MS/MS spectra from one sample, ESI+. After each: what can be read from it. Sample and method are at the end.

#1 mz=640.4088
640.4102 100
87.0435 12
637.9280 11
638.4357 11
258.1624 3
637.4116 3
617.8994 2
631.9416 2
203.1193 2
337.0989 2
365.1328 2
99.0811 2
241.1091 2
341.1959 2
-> By mass alone: 99.0811 C6H11O+, 87.0435 C4H7O2+. Formula: undetermined. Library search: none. tR 8.1 min.

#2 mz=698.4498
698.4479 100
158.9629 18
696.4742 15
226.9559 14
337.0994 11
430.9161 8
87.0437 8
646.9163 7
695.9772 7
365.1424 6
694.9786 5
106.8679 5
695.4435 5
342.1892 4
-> By mass alone: 87.0437 C4H7O2+. Formula: undetermined. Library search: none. tR 8.4 min.

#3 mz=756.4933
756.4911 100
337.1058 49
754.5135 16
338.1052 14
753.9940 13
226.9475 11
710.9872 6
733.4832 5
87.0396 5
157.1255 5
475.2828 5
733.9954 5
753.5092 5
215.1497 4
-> Best ion formula, uncertain: C40H70NO12+. This scan alone may not settle the call. tR 8.7 min.

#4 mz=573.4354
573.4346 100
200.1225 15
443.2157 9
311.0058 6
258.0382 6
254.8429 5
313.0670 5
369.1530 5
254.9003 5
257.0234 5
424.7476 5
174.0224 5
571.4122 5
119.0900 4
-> Best ion formula, uncertain: C32H61O8+. This scan alone may not settle the call. tR 7.9 min.

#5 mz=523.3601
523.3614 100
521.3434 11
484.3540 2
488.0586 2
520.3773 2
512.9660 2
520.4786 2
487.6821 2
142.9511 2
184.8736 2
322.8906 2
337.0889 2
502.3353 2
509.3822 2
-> Best ion formula, uncertain: C30H51O7+. This scan alone may not settle the call. tR 7.7 min.

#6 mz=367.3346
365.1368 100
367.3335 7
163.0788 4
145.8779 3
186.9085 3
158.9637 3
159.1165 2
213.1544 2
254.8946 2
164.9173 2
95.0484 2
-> Composition C27H43+; not identified further. This scan alone may not settle the call. Some main peaks are unassigned, so the spectrum may be mixed. tR 7.9 min.

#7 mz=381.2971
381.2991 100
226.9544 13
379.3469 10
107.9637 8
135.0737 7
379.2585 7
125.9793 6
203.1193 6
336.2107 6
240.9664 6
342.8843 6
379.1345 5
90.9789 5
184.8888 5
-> Best ion formula, uncertain: C21H42NaO4+. This ion alone may not settle the call. tR 7.7 min.

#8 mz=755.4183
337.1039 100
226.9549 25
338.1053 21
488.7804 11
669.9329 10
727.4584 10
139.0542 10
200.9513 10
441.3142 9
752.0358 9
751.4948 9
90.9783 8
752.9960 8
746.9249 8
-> Best ion formula, uncertain: C39H63O14+. This scan alone may not settle the call. tR 8.6 min.

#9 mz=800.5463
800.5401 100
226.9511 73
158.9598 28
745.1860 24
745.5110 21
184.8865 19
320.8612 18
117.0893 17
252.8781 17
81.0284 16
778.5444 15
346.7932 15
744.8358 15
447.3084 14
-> Best ion formula, uncertain: C43H79NO10P+. This scan alone may not settle the call. tR 8.8 min.

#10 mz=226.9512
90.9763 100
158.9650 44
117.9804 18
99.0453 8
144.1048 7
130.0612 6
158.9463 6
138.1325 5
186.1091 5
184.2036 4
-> Reads as inorganic or metal-containing ion. tR 8.5 min.

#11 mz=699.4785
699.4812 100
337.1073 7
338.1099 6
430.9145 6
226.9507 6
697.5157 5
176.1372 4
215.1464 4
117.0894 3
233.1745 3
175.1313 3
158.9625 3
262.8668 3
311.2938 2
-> Best ion formula, uncertain: C40H68NaO8+. This ion alone may not settle the call. tR 7.9 min.

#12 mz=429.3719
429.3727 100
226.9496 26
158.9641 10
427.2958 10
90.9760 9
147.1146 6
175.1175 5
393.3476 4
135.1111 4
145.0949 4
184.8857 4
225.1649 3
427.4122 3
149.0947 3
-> Composition C29H49O2+; not identified further. This scan alone may not settle the call. tR 8.5 min.

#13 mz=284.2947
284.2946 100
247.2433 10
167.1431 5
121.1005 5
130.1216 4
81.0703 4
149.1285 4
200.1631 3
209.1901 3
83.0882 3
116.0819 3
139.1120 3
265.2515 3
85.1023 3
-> Best ion formula, uncertain: C18H38NO+. tR 7.6 min.

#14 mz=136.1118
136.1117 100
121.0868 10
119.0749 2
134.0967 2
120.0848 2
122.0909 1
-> Composition C9H14N+; not identified further. This scan alone may not settle the call. tR 8.5 min.

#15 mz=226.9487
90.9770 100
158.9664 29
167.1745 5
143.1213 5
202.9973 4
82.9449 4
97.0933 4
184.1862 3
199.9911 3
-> Reads as inorganic or metal-containing ion. tR 8.7 min.

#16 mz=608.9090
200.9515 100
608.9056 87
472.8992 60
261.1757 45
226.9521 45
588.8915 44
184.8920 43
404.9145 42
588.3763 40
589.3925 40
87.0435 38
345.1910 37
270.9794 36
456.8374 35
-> By mass alone: 87.0435 C4H7O2+. Formula: undetermined. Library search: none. tR 8.0 min.

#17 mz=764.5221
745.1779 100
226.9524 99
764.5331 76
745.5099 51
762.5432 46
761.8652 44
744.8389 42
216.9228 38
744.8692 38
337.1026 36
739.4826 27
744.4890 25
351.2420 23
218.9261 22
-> Best ion formula, uncertain: C43H75NO8P+. tR 8.8 min.

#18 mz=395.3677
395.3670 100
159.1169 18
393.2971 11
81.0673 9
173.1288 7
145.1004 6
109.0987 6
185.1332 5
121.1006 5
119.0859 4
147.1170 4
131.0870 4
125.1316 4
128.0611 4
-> Composition C29H47+; not identified further. This scan alone may not settle the call. tR 8.3 min.

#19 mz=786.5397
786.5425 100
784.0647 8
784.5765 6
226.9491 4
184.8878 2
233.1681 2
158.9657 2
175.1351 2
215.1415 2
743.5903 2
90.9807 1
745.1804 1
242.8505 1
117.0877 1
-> Best ion formula, uncertain: C46H77NO7P+. This scan alone may not settle the call. tR 8.5 min.

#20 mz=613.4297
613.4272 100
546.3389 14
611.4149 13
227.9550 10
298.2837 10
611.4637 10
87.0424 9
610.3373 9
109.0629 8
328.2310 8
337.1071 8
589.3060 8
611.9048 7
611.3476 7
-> Best ion formula, uncertain: C32H62NaO9+. This ion alone may not settle the call. tR 7.6 min.

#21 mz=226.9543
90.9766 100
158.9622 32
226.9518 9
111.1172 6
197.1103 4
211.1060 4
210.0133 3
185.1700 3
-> Reads as salt cluster ion (C3HO4F3Na3+). tR 8.9 min.

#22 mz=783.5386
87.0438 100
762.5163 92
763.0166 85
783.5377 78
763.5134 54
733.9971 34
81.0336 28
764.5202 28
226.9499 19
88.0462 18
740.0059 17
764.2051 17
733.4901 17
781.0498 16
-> By mass alone: 87.0438 C4H7O2+, 81.0336 C5H5O+. Formula: undetermined. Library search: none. tR 8.9 min.

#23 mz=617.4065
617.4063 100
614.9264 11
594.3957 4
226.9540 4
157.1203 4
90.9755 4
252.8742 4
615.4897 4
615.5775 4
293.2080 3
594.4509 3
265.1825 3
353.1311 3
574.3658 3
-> Best ion formula, uncertain: C36H57O8+. This scan alone may not settle the call. tR 8.5 min.

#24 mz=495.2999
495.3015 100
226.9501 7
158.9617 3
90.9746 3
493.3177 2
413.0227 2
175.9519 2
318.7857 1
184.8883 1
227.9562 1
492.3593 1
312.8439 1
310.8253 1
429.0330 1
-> Composition C29H45NaO3P+; not identified further. This ion alone may not settle the call. tR 8.3 min.

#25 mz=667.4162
599.4310 100 C37H59O6+
600.4307 32
87.0445 29 C4H7O2+
226.9504 23
622.4228 15 C37H59NaO6+•
621.4100 14 C37H58NaO6+
200.1275 13
665.3935 12
601.4374 11
90.9776 11
646.4214 10
158.9669 9
465.2150 9
663.8940 9
-> Best ion formula, uncertain: C38H60NaO8+. This scan alone may not settle the call. tR 8.3 min.

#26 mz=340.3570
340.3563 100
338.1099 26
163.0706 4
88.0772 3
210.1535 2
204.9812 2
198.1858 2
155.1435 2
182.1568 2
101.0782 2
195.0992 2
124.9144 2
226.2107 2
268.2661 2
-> Best ion formula, uncertain: C22H46NO+. This scan alone may not settle the call. tR 8.6 min.

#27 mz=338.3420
338.3416 100 C22H44NO+ (precursor)
321.3163 21 C22H41O+
97.1006 8 C7H13+
114.0909 5 C6H12NO+
95.0843 4
177.1637 4 C13H21+
111.1174 4 C8H15+
135.1198 4
149.1314 4 C11H17+
254.2511 3
303.3038 3 C22H39+
83.0856 3 C6H11+
109.1027 3
322.3201 3
-> Likely the lipid FA 22:1 amide (C22H43NO, [M+H]+). tR 8.3 min.

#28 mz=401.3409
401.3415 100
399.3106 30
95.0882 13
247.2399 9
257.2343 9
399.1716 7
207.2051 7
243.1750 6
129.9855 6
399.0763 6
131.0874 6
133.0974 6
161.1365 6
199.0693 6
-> Ion C27H45O2+, likely [M+H]+ of C27H44O2; structure open. tR 8.0 min.

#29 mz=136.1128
136.1118 100 C9H14N+ (precursor)
121.0888 10 C8H11N+•
77.9497 5
120.0828 2
-> Composition C9H14N+; not identified further. This scan alone may not settle the call. tR 8.1 min.

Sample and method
Source: Homo sapiens
Acquired on: maXis
Preparation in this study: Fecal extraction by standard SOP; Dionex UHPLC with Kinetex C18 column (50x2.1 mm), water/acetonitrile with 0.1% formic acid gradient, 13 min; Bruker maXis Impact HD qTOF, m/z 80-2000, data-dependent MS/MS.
This injection: material: feces
Data set: Danone fermentation study
